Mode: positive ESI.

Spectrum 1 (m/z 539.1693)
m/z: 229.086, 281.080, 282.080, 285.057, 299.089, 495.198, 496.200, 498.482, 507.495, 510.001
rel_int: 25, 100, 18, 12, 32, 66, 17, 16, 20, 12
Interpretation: Ion formula probably C30H28NaO8+. It comes off at 281 s.
Peak assignments: 299.089 = C15H16NaO5+

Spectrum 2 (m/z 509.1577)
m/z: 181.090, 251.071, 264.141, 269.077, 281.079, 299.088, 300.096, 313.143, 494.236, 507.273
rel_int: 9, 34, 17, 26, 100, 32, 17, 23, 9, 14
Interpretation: No annotation. It comes off at 454 s.

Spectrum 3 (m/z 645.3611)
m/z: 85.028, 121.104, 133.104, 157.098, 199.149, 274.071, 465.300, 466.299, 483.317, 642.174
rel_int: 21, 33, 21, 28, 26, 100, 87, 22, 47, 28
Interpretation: Precursor loses C6H12O6 to 465.300. It comes off at 248 s.

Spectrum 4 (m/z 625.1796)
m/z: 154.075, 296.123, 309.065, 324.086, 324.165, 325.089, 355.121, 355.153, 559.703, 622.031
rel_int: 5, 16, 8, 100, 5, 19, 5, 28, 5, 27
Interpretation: Ion formula C32H30N2NaO10+; adduct and structure open. This scan alone may not settle the call. It comes off at 263 s.

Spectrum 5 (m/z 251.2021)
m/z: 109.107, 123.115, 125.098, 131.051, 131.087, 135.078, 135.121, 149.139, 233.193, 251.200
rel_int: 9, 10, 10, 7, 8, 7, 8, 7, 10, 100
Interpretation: Ion formula probably C16H27O2+. This scan alone may not settle the call. It comes off at 274 s.

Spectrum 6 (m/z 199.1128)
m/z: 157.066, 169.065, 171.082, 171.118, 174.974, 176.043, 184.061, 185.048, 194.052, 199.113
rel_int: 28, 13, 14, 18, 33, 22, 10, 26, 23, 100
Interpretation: Ion formula C14H15O+; adduct and structure open. This scan alone may not settle the call. It comes off at 373 s.

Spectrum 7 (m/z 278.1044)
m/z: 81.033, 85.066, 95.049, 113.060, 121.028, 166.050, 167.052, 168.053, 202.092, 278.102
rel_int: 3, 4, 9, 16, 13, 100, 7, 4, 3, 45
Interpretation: Ranked ion formulas (unconfirmed): C11H20NO5S+, score 0.15. It comes off at 281 s.

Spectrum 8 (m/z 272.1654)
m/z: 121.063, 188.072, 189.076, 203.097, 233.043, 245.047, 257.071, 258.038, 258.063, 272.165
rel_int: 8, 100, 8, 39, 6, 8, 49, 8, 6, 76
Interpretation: Ion C17H22NO2+, likely [M+H]+ of C17H21NO2; structure open. This scan alone may not settle the call. It comes off at 260 s.
Peak assignments: 188.072 = C11H10NO2+ (loss of C6H12) | 272.165 = C17H22NO2+ (precursor)
Possible structures for C17H21NO2 [M+H]+ (probability): COc1cccc2c(=O)cc(CCC=C(C)C)n(C)c12 (in silico) 17% | not listed 83%

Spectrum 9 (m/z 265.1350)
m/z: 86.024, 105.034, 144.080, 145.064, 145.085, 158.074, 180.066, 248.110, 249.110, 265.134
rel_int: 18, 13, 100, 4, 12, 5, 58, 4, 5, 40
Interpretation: Tentatively N-[2-(1H-indol-3-yl)ethyl]benzamide, O=C(NCCc1c[nH]c2ccccc12)c1ccccc1 (C17H16N2O, [M+H]+). Class: Indoles and derivatives. It comes off at 281 s.
Peak assignments: 105.034 = C7H5O+ (loss of C10H12N2) | 144.080 = C10H10N+ (loss of C7H7NO) | 248.110 = C17H14NO+ (loss of NH3) | 265.134 = C17H17N2O+ (precursor)
Possible structures for C17H16N2O [M+H]+ (probability): N-[2-(1H-indol-3-yl)ethyl]benzamide, O=C(NCCc1c[nH]c2ccccc12)c1ccccc1 66% | 2-[2-(1H-indol-3-yl)ethyliminomethyl]phenol, Oc1ccccc1C=NCCc1c[nH]c2ccccc12 5% | not listed 29%

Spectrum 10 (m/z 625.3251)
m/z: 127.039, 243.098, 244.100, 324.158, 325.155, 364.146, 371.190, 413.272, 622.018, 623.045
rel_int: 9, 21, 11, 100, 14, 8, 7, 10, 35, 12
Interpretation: Ion C36H46N2NaO6+, likely [2M+Na]+ of C18H23NO3; structure open. Another ion of the same compound would help confirm this. It comes off at 271 s.
Peak assignments: 127.039 = C6H7O3+ | 244.100 = C14H14NO3+ | 413.272 = C26H37O4+

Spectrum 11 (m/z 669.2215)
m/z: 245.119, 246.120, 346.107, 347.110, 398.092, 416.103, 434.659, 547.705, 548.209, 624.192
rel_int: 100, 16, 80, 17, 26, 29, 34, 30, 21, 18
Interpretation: Ion formula C38H34N2NaO8+; adduct and structure open. This scan alone may not settle the call. It comes off at 397 s.
Peak assignments: 245.119 = C15H17O3+

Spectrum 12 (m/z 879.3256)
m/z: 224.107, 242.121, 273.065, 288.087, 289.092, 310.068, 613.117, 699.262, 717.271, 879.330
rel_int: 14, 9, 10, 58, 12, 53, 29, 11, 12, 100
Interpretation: Precursor loses C6H10O5 to 717.271, C6H12O6 to 699.262. It comes off at 251 s.

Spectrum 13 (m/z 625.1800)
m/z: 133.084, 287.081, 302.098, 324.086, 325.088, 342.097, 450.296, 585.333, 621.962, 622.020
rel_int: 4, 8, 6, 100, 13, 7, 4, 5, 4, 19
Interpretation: Ion formula C32H30N2NaO10+; adduct and structure open. This scan alone may not settle the call. It comes off at 294 s.

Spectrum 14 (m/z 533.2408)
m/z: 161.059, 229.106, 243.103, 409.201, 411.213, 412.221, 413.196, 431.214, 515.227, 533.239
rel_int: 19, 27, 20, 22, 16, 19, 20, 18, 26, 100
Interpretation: Ion formula C28H37O10+; adduct and structure open. This scan alone may not settle the call. It comes off at 301 s.
Peak assignments: 161.059 = C10H9O2+ | 243.103 = C15H15O3+ | 409.201 = C25H29O5+ (loss of C3H8O5) | 413.196 = C24H29O6+ (loss of C4H8O4) | 515.227 = C28H35O9+ (loss of H2O) | 533.239 = C28H37O10+ (precursor)

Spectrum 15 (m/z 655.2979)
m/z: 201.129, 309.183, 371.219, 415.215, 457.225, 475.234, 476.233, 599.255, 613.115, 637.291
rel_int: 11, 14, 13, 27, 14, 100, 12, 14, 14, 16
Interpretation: Ion formula probably C32H47O14+. It comes off at 250 s.
Peak assignments: 201.129 = C14H17O+ | 415.215 = C24H31O6+ | 457.225 = C26H33O7+ (loss of C6H14O7) | 475.234 = C26H35O8+ (loss of C6H12O6) | 637.291 = C32H45O13+ (loss of H2O)

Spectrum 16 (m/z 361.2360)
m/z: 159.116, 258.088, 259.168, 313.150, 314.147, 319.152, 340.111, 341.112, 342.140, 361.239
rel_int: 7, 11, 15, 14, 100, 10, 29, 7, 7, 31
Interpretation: Ion formula C20H34NaO4+; adduct and structure open. This scan alone may not settle the call. Some main peaks are unassigned, so the spectrum may be mixed. It comes off at 404 s.

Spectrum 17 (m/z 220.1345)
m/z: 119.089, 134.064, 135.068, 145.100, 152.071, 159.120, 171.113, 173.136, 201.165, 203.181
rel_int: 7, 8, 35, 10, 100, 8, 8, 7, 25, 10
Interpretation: Ion formula probably C13H18NO2+. This scan alone may not settle the call. It comes off at 335 s.
Peak assignments: 152.071 = C8H10NO2+ (loss of C5H8)

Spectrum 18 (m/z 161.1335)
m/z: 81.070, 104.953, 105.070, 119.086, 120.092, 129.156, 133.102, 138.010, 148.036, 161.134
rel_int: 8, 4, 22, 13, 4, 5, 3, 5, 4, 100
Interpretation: Ion formula C12H17+; adduct and structure open. This scan alone may not settle the call. It comes off at 272 s.
Peak assignments: 81.070 = C6H9+ (loss of C6H8) | 105.070 = C8H9+ (loss of C4H8) | 119.086 = C9H11+ (loss of C3H6) | 133.102 = C10H13+ (loss of C2H4) | 161.134 = C12H17+ (precursor)

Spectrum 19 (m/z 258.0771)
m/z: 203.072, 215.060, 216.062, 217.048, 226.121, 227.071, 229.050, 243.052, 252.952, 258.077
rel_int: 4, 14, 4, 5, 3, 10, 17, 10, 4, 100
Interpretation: Ion formula probably C14H12NO4+. This scan alone may not settle the call. It comes off at 231 s.
Peak assignments: 203.072 = C12H11O3+ (loss of C2HNO) | 229.050 = C13H9O4+ (loss of CH3N) | 258.077 = C14H12NO4+ (precursor)

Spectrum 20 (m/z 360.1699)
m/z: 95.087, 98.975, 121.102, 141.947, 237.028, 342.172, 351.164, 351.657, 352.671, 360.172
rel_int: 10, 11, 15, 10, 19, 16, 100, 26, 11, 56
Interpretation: Fragments with one fitting formula: 121.102 C9H13+, 95.087 C7H11+. It comes off at 248 s.

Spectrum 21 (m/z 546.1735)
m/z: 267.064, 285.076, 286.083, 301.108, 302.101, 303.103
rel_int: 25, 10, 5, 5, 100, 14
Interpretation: Ranked ion formulas (unconfirmed): C23H33NO12P+, score 0.10. It comes off at 275 s.

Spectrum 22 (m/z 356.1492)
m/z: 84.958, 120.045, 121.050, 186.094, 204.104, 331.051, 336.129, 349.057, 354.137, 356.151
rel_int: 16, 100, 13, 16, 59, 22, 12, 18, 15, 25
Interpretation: Ion C20H22NO5+, likely [M+H]+ of C20H21NO5; structure open. It comes off at 358 s.
Peak assignments: 120.045 = C7H6NO+ | 186.094 = C12H12NO+ (loss of C8H10O4) | 204.104 = C12H14NO2+ (loss of C8H8O3) | 356.151 = C20H22NO5+ (precursor)

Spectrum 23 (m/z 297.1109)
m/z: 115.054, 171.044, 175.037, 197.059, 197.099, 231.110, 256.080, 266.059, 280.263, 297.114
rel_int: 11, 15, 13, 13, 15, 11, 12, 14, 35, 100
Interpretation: Ion formula probably C16H18NaO4+. This scan alone may not settle the call. It comes off at 374 s.

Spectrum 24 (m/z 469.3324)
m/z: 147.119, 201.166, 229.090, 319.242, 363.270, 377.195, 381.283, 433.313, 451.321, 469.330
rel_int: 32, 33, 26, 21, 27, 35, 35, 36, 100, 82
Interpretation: Tentatively 11-Anhydro-16-oxoalisol A, CC(CC(O)C(O)C(C)(C)O)C1=C2C=CC3C4(C)CCC(=O)C(C)(C)C4CCC3(C)C2(C)CC1=O or a related isomer (C30H46O5, [M+H-H2O]+). Class: Prenol lipids. It comes off at 439 s.
Peak assignments: 147.119 = C11H15+ | 201.166 = C15H21+ | 319.242 = C24H31+ (loss of C6H14O4) | 363.270 = C26H35O+ (loss of C4H10O3) | 381.283 = C26H37O2+ (loss of C4H8O2) | 433.313 = C30H41O2+ (loss of 2 H2O) | 451.321 = C30H43O3+ (loss of H2O) | 469.330 = C30H45O4+ (precursor)
Possible structures for C30H46O5 [M+H-H2O]+ (probability): 11-Anhydro-16-oxoalisol A, CC(CC(O)C(O)C(C)(C)O)C1=C2C=CC3C4(C)CCC(=O)C(C)(C)C4CCC3(C)C2(C)CC1=O 40% | not listed 60%

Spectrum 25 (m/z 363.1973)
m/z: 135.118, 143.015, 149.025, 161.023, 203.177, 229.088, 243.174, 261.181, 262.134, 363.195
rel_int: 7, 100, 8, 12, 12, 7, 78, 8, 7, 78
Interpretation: Ion formula probably C19H32NaO3S+. It comes off at 427 s.
Peak assignments: 135.118 = C10H15+ | 363.195 = C19H32NaO3S+ (precursor)

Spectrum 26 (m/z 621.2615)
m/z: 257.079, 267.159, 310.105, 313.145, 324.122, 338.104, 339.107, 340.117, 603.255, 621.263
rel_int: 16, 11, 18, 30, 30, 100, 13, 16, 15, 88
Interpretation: Precursor loses H2O to 603.255. Ranked ion formulas (unconfirmed): C25H41N4O14+, score 0.09. It comes off at 462 s.

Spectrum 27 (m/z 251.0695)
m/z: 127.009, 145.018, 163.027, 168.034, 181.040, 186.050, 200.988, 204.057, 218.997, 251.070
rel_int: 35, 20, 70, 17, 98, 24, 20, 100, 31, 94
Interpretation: Ion formula probably C14H12NaO3+. Another ion of the same compound would help confirm this. Some main peaks are unassigned, so the spectrum may be mixed. It comes off at 447 s.

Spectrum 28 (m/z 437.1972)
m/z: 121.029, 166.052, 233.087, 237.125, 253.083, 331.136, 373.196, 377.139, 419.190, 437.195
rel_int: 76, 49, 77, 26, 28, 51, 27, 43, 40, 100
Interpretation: Precursor loses H2O to 419.190. It comes off at 449 s.

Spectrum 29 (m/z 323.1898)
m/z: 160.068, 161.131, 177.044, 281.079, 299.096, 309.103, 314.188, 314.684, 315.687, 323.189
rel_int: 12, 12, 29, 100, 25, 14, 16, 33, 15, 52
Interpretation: No annotation. It comes off at 442 s.

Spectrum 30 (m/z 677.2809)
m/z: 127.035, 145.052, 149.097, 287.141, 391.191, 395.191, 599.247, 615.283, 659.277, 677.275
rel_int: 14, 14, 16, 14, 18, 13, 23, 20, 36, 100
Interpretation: Ion formula probably C32H46NaO14+. Another ion of the same compound would help confirm this. It comes off at 250 s.
Peak assignments: 145.052 = C6H9O4+ | 149.097 = C10H13O+ | 287.141 = C19H20NaO+ | 391.191 = C23H28NaO4+ | 615.283 = C31H44NaO11+ (loss of CH2O3) | 677.275 = C32H46NaO14+ (precursor)

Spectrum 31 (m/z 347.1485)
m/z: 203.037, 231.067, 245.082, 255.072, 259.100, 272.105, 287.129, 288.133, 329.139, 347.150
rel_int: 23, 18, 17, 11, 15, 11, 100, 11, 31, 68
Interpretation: Ion C19H23O6+, likely [M+H]+ of C19H22O6; structure open. It comes off at 309 s.
Peak assignments: 231.067 = C13H11O4+ (loss of C6H12O2) | 245.082 = C14H13O4+ (loss of C5H10O2) | 287.129 = C17H19O4+ (loss of C2H4O2) | 329.139 = C19H21O5+ (loss of H2O) | 347.150 = C19H23O6+ (precursor)
Possible structures for C19H22O6 [M+H]+ (probability): COc1cc2c(c3oc(=O)c(CCC(=O)O)c(C)c13)CCC(C)(C)O2 38% | CCCC(O)CC1=C(C(C)=O)C(=O)c2c(OC)cc(OC)cc2C1=O 6% | not listed 56%

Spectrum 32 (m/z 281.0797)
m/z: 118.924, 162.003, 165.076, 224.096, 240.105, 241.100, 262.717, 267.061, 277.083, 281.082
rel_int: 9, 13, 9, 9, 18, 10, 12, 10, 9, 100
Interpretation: Ion formula probably C15H14NaO4+. Another ion of the same compound would help confirm this. It comes off at 409 s.

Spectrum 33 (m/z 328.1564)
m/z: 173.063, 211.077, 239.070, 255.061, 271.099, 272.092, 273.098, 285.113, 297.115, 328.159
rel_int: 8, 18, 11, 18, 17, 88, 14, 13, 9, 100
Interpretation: Precursor loses CH5N to 297.115. Ranked ion formulas (unconfirmed): C19H22NO4+, score 0.18. It comes off at 245 s.

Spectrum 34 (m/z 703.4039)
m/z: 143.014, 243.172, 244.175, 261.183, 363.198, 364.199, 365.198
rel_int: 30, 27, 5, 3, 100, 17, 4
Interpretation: Ion formula probably C38H64NaO6S2+. It comes off at 426 s.
Peak assignments: 243.172 = C15H24NaO+

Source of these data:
Organism or sample type: Citrus sinensis
Instrument: maXis 4G
Preparation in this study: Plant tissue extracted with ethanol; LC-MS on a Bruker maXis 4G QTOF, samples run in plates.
Health: Survivor
Genotype: rootstock: Swingle
Material: Roots
Strain: Hamlin
Hlb disease rating: 1
Project: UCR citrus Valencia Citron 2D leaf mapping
